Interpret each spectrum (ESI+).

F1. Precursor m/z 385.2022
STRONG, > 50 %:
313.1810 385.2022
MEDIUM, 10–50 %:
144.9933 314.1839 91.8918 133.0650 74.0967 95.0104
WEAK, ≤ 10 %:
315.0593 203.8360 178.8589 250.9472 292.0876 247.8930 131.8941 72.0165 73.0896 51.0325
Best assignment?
Best ion formula, uncertain: C18H34NaO5S+. This scan alone may not settle the call. It comes off at 5.4 min.
Peak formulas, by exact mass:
  95.0104: C3H4NaO2+
  133.0650: C9H9O+
  144.9933: C3H6NaO3S+
  313.1810: C15H30NaO3S+ (C3H4O2 lost)
  385.2022: C18H34NaO5S+ (precursor)

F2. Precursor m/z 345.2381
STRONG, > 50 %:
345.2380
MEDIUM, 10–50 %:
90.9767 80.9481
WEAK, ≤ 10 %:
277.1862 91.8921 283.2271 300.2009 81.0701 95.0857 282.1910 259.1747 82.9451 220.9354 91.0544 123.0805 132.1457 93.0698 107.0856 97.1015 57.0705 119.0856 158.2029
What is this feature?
Fragments with one fitting formula: 123.0805 C8H11O+, 119.0856 C9H11+, 107.0856 C8H11+, 97.1015 C7H13+, 95.0857 C7H11+, 93.0698 C7H9+, 91.0544 C7H7+, 81.0701 C6H9+. Possible markers: 91.0544 (benzyl or tropylium). No confident formula. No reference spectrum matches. It comes off at 5.6 min.

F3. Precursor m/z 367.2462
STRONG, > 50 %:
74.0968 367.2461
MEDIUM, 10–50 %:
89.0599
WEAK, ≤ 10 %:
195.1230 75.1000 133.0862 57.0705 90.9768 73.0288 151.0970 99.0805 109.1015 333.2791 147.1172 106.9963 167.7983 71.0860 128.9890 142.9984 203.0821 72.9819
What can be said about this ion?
Fragments with one fitting formula: 89.0599 C4H9O2+, 74.0968 C4H12N+. No confident formula. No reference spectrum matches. It comes off at 5.4 min.

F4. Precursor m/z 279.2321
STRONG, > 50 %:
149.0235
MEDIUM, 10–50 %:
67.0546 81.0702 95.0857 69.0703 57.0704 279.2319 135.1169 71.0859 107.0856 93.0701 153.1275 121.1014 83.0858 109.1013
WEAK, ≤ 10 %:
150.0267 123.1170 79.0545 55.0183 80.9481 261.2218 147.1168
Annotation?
The ion is C18H31O2+. It comes off at 5.7 min.
Peak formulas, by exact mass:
  55.0183: C3H3O+
  57.0704: C4H9+
  67.0546: C5H7+
  69.0703: C5H9+
  71.0859: C5H11+
  79.0545: C6H7+
  81.0702: C6H9+
  83.0858: C6H11+
  93.0701: C7H9+
  95.0857: C7H11+
  107.0856: C8H11+
  109.1013: C8H13+
  121.1014: C9H13+
  123.1170: C9H15+
  135.1169: C10H15+
  147.1168: C11H15+
  153.1275: C10H17O+
  261.2218: C18H29O+ (H2O lost)
  279.2319: C18H31O2+ (precursor)

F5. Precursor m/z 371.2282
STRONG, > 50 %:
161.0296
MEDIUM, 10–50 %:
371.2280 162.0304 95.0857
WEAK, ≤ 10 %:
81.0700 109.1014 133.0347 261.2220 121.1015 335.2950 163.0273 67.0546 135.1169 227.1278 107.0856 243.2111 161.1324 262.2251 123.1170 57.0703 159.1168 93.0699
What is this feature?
Best ion formula, uncertain: C16H35O9+. May be an in-source fragment. It comes off at 5.7 min.

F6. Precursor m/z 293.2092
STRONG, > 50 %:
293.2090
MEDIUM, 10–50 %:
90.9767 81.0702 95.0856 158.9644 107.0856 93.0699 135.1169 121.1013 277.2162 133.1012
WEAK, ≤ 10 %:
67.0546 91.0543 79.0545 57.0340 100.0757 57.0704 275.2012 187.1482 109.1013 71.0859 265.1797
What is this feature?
The ion is C16H30NaO3+. Another ion of the same compound would help confirm this. It comes off at 5.2 min.
Peak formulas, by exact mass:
  57.0340: C3H5O+
  57.0704: C4H9+
  67.0546: C5H7+
  71.0859: C5H11+
  79.0545: C6H7+
  81.0702: C6H9+
  91.0543: C7H7+
  93.0699: C7H9+
  95.0856: C7H11+
  107.0856: C8H11+
  109.1013: C8H13+
  121.1013: C9H13+
  133.1012: C10H13+
  135.1169: C10H15+
  187.1482: C14H19+
  293.2090: C16H30NaO3+ (precursor)

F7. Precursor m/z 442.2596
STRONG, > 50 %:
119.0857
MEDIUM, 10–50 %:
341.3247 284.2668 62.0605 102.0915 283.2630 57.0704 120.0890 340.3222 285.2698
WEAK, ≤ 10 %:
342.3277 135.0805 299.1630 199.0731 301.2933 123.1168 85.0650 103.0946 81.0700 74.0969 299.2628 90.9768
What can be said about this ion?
Fragments with one fitting formula: 135.0805 C9H11O+, 123.1168 C9H15+, 119.0857 C9H11+, 102.0915 C5H12NO+, 85.0650 C5H9O+, 62.0605 C2H8NO+, 57.0704 C4H9+. No confident formula. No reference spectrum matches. It comes off at 5.4 min.

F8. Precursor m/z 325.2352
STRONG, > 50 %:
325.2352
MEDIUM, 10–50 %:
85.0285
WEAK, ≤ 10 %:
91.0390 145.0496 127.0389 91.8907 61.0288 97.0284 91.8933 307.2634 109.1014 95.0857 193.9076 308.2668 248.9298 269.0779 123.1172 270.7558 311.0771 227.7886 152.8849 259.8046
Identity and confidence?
Fragments with one fitting formula: 123.1172 C9H15+, 109.1014 C8H13+, 97.0284 C5H5O2+, 95.0857 C7H11+, 91.0390 C3H7O3+, 85.0285 C4H5O2+, 61.0288 C2H5O2+. No confident formula. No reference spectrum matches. It comes off at 5.7 min.

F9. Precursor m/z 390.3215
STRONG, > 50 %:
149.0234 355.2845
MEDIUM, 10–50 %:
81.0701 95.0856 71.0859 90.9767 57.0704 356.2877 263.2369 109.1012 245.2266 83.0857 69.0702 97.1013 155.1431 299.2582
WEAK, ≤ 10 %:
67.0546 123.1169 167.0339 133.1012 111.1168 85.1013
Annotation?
C21H44NO5+; most likely C21H40O5 as [M+NH4]+. No structure assigned. It comes off at 5.6 min.
Peak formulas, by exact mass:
  57.0704: C4H9+
  67.0546: C5H7+
  69.0702: C5H9+
  71.0859: C5H11+
  81.0701: C6H9+
  83.0857: C6H11+
  85.1013: C6H13+
  95.0856: C7H11+
  97.1013: C7H13+
  109.1012: C8H13+
  111.1168: C8H15+
  123.1169: C9H15+
  133.1012: C10H13+
  155.1431: C10H19O+
  245.2266: C18H29+
  263.2369: C18H31O+
  299.2582: C18H35O3+ (C3H9NO2 lost)
  355.2845: C21H39O4+ (H2O + NH3 lost)

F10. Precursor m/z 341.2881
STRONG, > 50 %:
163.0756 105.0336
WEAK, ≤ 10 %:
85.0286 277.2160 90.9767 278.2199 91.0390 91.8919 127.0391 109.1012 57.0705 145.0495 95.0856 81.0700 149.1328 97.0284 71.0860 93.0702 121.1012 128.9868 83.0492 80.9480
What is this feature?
Best ion formula, uncertain: C20H38NO3+. The selected precursor is its M+1 isotope peak. It comes off at 5.4 min.

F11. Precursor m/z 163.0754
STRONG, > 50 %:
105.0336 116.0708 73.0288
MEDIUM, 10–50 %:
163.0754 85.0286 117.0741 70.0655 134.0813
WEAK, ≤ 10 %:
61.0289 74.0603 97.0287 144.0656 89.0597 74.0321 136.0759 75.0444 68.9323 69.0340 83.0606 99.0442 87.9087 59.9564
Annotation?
Precursor loses C6H6 to 85.0286. Fragments with one fitting formula: 97.0287 C5H5O2+, 85.0286 C4H5O2+, 70.0655 C4H8N+, 69.0340 C4H5O+, 61.0289 C2H5O2+. No confident formula. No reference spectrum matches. It comes off at 5.4 min.

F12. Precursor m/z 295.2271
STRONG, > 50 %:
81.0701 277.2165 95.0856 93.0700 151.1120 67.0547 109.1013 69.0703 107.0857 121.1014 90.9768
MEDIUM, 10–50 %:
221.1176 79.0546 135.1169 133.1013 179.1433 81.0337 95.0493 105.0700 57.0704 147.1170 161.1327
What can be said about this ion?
C18H31O3+; most likely C18H30O3 as [M+H]+. No structure assigned. It comes off at 5.4 min.
Peak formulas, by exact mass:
  57.0704: C4H9+
  67.0547: C5H7+
  69.0703: C5H9+
  79.0546: C6H7+
  81.0337: C5H5O+
  81.0701: C6H9+
  93.0700: C7H9+
  95.0493: C6H7O+
  95.0856: C7H11+
  105.0700: C8H9+
  107.0857: C8H11+
  109.1013: C8H13+
  121.1014: C9H13+
  133.1013: C10H13+
  135.1169: C10H15+
  147.1170: C11H15+
  151.1120: C10H15O+
  161.1327: C12H17+
  179.1433: C12H19O+
  277.2165: C18H29O2+ (H2O lost)

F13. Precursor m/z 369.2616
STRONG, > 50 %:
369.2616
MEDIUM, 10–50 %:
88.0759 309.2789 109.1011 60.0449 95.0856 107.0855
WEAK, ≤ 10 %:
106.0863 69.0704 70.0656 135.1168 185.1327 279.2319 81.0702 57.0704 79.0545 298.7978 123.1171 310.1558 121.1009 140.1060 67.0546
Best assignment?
Fragments with one fitting formula: 135.1168 C10H15+, 123.1171 C9H15+, 121.1009 C9H13+, 109.1011 C8H13+, 107.0855 C8H11+, 106.0863 C4H12NO2+, 95.0856 C7H11+, 88.0759 C4H10NO+, 81.0702 C6H9+, 79.0545 C6H7+, 70.0656 C4H8N+, 69.0704 C5H9+, 67.0546 C5H7+, 60.0449 C2H6NO+, 57.0704 C4H9+. Possible markers: 70.0656 (proline immonium). No confident formula. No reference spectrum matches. It comes off at 5.3 min.

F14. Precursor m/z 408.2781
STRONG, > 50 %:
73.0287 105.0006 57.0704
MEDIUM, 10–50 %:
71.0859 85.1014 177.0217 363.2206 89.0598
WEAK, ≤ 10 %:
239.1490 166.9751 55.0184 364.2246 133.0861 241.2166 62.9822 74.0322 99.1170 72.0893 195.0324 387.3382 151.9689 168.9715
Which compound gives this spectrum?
Best ion formula, uncertain: C20H42NO5S+. It comes off at 5.4 min.
Peak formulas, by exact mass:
  55.0184: C3H3O+
  57.0704: C4H9+
  71.0859: C5H11+
  73.0287: C3H5O2+
  85.1014: C6H13+
  105.0006: C3H5O2S+
  177.0217: C6H9O4S+
  241.2166: C15H29O2+
  363.2206: C18H35O5S+ (C2H7N lost)

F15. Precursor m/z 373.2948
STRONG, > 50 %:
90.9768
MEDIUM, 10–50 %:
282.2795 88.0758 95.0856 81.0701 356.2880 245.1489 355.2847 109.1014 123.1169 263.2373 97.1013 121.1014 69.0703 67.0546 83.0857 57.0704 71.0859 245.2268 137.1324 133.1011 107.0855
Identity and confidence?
C21H41O5+; most likely C21H40O5 as [M+H]+. No structure assigned. It comes off at 5.6 min.
Peak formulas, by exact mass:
  57.0704: C4H9+
  67.0546: C5H7+
  69.0703: C5H9+
  71.0859: C5H11+
  81.0701: C6H9+
  83.0857: C6H11+
  95.0856: C7H11+
  97.1013: C7H13+
  107.0855: C8H11+
  109.1014: C8H13+
  121.1014: C9H13+
  123.1169: C9H15+
  133.1011: C10H13+
  137.1324: C10H17+
  245.2268: C18H29+
  263.2373: C18H31O+
  355.2847: C21H39O4+ (H2O lost)

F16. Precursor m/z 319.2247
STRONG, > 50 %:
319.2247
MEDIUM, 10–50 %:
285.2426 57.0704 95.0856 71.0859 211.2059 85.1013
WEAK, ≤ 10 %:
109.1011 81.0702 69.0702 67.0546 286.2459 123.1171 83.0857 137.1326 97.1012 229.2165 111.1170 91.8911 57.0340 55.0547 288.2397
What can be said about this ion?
The ion is C18H32NaO3+. Another ion of the same compound would help confirm this. It comes off at 5.7 min.
Peak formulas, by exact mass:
  55.0547: C4H7+
  57.0340: C3H5O+
  57.0704: C4H9+
  67.0546: C5H7+
  69.0702: C5H9+
  71.0859: C5H11+
  81.0702: C6H9+
  83.0857: C6H11+
  85.1013: C6H13+
  95.0856: C7H11+
  97.1012: C7H13+
  109.1011: C8H13+
  111.1170: C8H15+
  123.1171: C9H15+
  137.1326: C10H17+
  211.2059: C14H27O+
  229.2165: C14H29O2+ (C4H3NaO lost)
  319.2247: C18H32NaO3+ (precursor)

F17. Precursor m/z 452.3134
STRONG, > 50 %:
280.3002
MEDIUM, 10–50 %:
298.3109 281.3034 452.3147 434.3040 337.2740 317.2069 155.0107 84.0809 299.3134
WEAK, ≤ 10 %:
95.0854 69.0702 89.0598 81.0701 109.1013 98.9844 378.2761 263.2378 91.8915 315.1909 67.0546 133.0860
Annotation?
A weak lead: LPE O-17:1, C22H46NO6P, [M+H]+. It comes off at 5.4 min.
Peak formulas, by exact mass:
  67.0546: C5H7+
  69.0702: C5H9+
  81.0701: C6H9+
  84.0809: C5H10N+
  95.0854: C7H11+
  98.9844: H4O4P+
  109.1013: C8H13+
  155.0107: C3H8O5P+
  280.3002: C19H38N+
  298.3109: C19H40NO+
  337.2740: C21H37O3+
  378.2761: C19H41NO4P+ (C3H6O2 lost)
  434.3040: C22H45NO5P+ (H2O lost)
  452.3147: C22H47NO6P+ (precursor)

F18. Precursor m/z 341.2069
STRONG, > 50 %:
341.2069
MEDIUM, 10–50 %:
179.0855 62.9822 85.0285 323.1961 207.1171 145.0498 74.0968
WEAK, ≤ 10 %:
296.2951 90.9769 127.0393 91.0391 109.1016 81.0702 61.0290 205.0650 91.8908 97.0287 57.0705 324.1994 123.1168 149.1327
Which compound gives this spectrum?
Precursor loses H2O to 323.1961. Fragments with one fitting formula: 149.1327 C11H17+, 145.0498 C6H9O4+, 127.0393 C6H7O3+, 123.1168 C9H15+, 109.1016 C8H13+, 97.0287 C5H5O2+, 91.0391 C3H7O3+, 85.0285 C4H5O2+, 81.0702 C6H9+, 74.0968 C4H12N+. No confident formula. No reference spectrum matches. It comes off at 5.2 min.

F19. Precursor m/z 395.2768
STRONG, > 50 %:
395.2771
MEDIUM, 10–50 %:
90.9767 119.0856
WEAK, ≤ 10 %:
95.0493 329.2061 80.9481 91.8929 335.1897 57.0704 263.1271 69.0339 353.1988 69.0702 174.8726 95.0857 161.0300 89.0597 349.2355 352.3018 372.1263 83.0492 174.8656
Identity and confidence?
Best ion formula, uncertain: C21H40NaO5+. Another ion of the same compound would help confirm this. It comes off at 5.6 min.

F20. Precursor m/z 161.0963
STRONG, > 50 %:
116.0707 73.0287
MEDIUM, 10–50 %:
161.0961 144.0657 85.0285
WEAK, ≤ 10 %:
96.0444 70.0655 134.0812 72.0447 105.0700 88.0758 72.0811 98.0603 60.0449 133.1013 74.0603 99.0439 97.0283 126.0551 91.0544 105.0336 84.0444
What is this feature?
Best ion formula, uncertain: C11H13O+. May be an in-source fragment. Some main peaks are unassigned, so the spectrum may be mixed. It comes off at 5.3 min.

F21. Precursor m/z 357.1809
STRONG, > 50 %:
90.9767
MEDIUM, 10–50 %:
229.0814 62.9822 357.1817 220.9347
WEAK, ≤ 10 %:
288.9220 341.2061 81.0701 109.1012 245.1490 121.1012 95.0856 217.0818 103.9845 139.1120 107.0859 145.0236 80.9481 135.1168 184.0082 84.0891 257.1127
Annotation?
Fragments with one fitting formula: 139.1120 C9H15O+, 121.1012 C9H13+, 109.1012 C8H13+, 107.0859 C8H11+, 95.0856 C7H11+, 81.0701 C6H9+. No confident formula. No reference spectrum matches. It comes off at 5.6 min.

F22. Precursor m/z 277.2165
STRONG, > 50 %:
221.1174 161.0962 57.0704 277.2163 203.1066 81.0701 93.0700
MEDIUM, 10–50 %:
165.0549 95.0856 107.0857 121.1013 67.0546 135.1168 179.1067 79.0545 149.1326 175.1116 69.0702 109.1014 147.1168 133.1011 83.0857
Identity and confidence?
The ion is C18H29O2+. It comes off at 5.3 min.
Peak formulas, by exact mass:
  57.0704: C4H9+
  67.0546: C5H7+
  69.0702: C5H9+
  79.0545: C6H7+
  81.0701: C6H9+
  83.0857: C6H11+
  93.0700: C7H9+
  95.0856: C7H11+
  107.0857: C8H11+
  109.1014: C8H13+
  121.1013: C9H13+
  133.1011: C10H13+
  135.1168: C10H15+
  147.1168: C11H15+
  149.1326: C11H17+
  161.0962: C11H13O+
  175.1116: C12H15O+
  179.1067: C11H15O2+ (C7H14 lost)
  277.2163: C18H29O2+ (precursor)

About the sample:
Species: Homo sapiens
Mass spectrometer: Q Exactive
Study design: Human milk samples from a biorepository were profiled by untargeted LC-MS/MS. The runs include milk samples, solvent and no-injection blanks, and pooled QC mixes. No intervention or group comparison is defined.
Material: human milk
